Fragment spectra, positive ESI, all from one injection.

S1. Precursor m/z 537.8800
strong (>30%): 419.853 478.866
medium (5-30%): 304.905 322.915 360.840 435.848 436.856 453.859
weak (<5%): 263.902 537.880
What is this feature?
Reads as inorganic or metal-containing ion. RT = 10.4 min

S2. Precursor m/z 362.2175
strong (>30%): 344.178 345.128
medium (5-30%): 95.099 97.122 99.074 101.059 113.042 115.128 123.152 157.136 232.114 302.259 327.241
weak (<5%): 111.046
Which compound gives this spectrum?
Composition C17H32NO7+; not identified further. A better scan would help confirm this. RT = 10.5 min

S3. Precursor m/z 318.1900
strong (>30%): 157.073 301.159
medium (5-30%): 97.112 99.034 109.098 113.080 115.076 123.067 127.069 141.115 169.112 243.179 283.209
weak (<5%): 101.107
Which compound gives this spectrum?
Composition C15H28NO6+; not identified further. A better scan would help confirm this. RT = 10.8 min

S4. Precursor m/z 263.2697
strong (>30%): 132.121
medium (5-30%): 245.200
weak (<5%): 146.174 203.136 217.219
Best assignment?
Ion formula probably C14H35N2O2+. A better scan would help confirm this. Much of the strong signal is not assigned to this ion. RT = 11.0 min

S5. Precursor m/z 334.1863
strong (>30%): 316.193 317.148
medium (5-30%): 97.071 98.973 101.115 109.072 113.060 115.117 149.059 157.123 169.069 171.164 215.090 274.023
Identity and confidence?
By mass alone: 157.123 C9H17O2+, 113.060 C6H9O2+. RT = 11.1 min

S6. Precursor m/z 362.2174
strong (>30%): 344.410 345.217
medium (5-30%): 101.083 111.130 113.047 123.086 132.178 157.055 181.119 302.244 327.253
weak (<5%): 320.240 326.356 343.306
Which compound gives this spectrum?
Composition C17H32NO7+; not identified further. A better scan would help confirm this. RT = 11.1 min

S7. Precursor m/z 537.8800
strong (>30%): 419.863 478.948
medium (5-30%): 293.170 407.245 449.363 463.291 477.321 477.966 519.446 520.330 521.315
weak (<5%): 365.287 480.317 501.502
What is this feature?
Reads as inorganic or metal-containing ion. A better scan would help confirm this. RT = 11.1 min

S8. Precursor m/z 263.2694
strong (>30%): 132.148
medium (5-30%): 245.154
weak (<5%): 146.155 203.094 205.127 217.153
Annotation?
Ion formula probably C14H35N2O2+. A better scan would help confirm this. Much of the strong signal is not assigned to this ion. RT = 11.4 min

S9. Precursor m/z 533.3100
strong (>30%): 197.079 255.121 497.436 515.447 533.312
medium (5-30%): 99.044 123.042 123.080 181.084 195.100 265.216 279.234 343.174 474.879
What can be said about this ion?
Ion formula probably C30H45O8+. A better scan would help confirm this. RT = 11.4 min

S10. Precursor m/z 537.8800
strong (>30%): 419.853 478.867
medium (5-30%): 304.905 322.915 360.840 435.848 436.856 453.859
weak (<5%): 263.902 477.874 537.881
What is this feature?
Reads as inorganic or metal-containing ion. RT = 11.5 min

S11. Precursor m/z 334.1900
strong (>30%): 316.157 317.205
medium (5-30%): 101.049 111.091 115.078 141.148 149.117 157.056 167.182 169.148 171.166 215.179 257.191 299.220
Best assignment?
By mass alone: 149.117 C7H17O3+, 111.091 C6H11N2+. RT = 11.5 min

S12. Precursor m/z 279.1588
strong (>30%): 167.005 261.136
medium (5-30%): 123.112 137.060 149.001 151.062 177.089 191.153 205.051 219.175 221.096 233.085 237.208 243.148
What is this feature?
Composition C16H23O4+; not identified further. A better scan would help confirm this. Much of the strong signal is not assigned to this ion. RT = 11.6 min

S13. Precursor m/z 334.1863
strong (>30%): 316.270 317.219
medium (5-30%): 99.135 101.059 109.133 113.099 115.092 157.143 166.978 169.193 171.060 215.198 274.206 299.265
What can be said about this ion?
Composition C15H28NO7+; not identified further. A better scan would help confirm this. RT = 11.7 min

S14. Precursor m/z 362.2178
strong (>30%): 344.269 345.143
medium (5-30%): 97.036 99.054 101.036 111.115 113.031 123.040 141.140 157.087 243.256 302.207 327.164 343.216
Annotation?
Composition C17H32NO7+; not identified further. A better scan would help confirm this. RT = 11.7 min

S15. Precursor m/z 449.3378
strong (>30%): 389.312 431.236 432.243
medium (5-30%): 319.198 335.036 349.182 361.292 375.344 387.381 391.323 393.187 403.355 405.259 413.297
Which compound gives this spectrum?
Ion formula probably C26H45N2O4+. A better scan would help confirm this. RT = 11.8 min

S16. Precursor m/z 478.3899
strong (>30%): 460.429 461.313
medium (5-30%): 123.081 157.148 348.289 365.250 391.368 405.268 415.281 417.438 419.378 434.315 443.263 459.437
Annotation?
Ion formula probably C29H52NO4+. A better scan would help confirm this. RT = 11.9 min

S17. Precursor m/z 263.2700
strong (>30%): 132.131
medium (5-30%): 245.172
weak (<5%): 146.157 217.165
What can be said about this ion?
Ion formula probably C14H35N2O2+. A better scan would help confirm this. Much of the strong signal is not assigned to this ion. RT = 12.0 min

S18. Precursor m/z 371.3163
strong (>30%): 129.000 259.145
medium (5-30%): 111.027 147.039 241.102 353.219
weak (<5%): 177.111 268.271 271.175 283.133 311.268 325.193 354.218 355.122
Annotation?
Composition C22H43O4+; not identified further. A better scan would help confirm this. Much of the strong signal is not assigned to this ion. RT = 12.1 min

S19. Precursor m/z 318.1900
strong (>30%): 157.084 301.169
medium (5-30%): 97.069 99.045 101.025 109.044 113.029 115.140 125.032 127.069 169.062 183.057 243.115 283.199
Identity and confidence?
Composition C15H28NO6+; not identified further. A better scan would help confirm this. Much of the strong signal is not assigned to this ion. RT = 12.1 min

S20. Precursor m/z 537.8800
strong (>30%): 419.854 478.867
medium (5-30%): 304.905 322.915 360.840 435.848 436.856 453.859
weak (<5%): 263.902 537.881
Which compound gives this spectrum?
Reads as inorganic or metal-containing ion. RT = 12.1 min

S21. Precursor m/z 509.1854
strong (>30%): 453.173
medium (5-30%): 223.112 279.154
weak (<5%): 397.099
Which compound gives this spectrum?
Tentative formulas, best first: C26H29N4O5S+ 0.09. RT = 12.2 min

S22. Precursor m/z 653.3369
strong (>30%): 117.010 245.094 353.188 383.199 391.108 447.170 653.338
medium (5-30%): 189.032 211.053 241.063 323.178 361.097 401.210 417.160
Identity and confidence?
Ion formula probably C34H55O8P2+. RT = 12.3 min.
Fragment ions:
- 653.338 precursor
- 447.170 C20H33O7P2+
- 417.160 C19H31O6P2+
- 391.108 C16H25O7P2+
- 383.199 C20H32O5P+
- 361.097 C15H23O6P2+
- 353.188 C19H30O4P+
- 323.178 C18H28O3P+
- 245.094 C11H18O4P+
- 241.063 C11H14O4P+
- 211.053 C10H12O3P+
- 189.032 C7H10O4P+

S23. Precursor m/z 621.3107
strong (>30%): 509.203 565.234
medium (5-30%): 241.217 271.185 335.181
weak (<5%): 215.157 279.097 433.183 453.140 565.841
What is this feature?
Composition C33H51O7P2+; not identified further. A better scan would help confirm this. Much of the strong signal is not assigned to this ion. RT = 12.3 min

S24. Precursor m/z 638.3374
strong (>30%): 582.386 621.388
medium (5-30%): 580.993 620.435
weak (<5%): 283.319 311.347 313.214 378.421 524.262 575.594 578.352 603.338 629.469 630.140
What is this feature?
Ion formula probably C33H54NO7P2+. Another ion of the same compound would help confirm this. Much of the strong signal is not assigned to this ion. RT = 12.4 min

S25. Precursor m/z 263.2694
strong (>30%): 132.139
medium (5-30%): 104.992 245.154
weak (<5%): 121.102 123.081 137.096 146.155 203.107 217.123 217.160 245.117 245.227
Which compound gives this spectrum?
Ion formula probably C14H35N2O2+. RT = 12.5 min.
Fragment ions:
- 132.139 C7H18NO+

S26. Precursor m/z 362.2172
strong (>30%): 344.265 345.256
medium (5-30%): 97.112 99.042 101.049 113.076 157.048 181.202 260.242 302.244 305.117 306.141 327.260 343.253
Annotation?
Composition C17H32NO7+; not identified further. A better scan would help confirm this. RT = 12.6 min

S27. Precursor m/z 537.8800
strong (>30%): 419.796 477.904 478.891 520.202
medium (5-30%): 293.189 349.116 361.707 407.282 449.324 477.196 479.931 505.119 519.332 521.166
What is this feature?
Reads as inorganic or metal-containing ion. A better scan would help confirm this. RT = 12.7 min

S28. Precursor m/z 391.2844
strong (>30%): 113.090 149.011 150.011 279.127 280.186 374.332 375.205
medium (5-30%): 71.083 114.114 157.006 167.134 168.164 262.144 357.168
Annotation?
Ion formula probably C24H39O4+. A better scan would help confirm this. Much of the strong signal is not assigned to this ion. RT = 12.8 min

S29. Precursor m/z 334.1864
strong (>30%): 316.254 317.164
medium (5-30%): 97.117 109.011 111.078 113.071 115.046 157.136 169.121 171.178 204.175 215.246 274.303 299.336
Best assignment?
Composition C15H28NO7+; not identified further. A better scan would help confirm this. RT = 13.1 min

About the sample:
MS platform: LTQ Velos ETD
Study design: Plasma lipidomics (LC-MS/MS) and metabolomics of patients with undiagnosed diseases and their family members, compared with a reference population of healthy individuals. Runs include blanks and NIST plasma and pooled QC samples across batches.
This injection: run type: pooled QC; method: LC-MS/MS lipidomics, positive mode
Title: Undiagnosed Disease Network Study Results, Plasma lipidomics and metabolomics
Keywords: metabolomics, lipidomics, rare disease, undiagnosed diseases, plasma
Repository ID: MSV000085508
